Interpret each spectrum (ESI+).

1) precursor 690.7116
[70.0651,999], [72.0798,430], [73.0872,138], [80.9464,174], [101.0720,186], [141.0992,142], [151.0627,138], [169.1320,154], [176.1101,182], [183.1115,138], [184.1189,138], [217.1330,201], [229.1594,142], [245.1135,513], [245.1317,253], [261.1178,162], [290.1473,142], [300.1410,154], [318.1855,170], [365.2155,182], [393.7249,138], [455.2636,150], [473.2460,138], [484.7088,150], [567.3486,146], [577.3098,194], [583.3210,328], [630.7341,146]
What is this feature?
Best ion formula, uncertain: C46H92NO2+. Much of the strong signal is not assigned to this ion. tR 11.8 min.

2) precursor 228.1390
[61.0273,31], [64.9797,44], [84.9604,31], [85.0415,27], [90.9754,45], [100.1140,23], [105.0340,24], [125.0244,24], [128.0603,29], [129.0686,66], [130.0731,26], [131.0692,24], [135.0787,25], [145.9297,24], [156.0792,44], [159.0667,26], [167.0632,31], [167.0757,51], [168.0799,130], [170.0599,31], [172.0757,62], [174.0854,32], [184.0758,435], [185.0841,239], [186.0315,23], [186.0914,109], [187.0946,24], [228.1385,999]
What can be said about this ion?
Mass differences fit C3H6 to 186.0914, C4H8 to 172.0757. Low-mass fragments fit 159.0667 C8H7N4+. Ranked ion formulas (unconfirmed): C15H18NO+, score 0.46. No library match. tR 11.9 min.

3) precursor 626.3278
[70.0644,952] = C4H8N+, [114.0919,51] = C6H12NO+, [116.0710,106] = C5H10NO2+, [120.0800,45] = C8H10N+, [160.0502,999] = C8H6N3O+, [161.0542,118], [178.0612,242] = C8H8N3O2+, [179.0665,67], [183.1500,314] = C10H19N2O+, [188.0462,440] = C9H6N3O2+, [193.1324,52], [206.0565,108] = C9H8N3O3+, [211.1447,599] = C11H19N2O2+, [212.1468,63], [215.1349,45], [229.1554,243] = C11H21N2O3+, [230.1620,67] = C9H20N5O2+, [241.9227,56], [273.1350,320] = C14H17N4O2+, [274.1404,71], [301.1293,177], [326.2070,250] = C16H28N3O4+, [327.2089,67], [388.1714,51], [398.1835,258] = C20H24N5O4+, [398.2038,102] = C17H28N5O6+, [439.8367,47], [453.6998,49]
What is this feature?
Likely formula C31H43N7O7 ([M+H]+, ion C31H44N7O7+). This scan alone may not settle the call. Confidence 0.78. tR 11.8 min.

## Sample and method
Organism: Pseudomonas aeruginosa
Acquired on: timsTOF Pro
Strain: isolate ESP067
Method: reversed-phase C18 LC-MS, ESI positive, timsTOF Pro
Extract: methanol
Medium: LB medium
Material: bacterial cell pellet
Time: grown to OD600 about 2
Title: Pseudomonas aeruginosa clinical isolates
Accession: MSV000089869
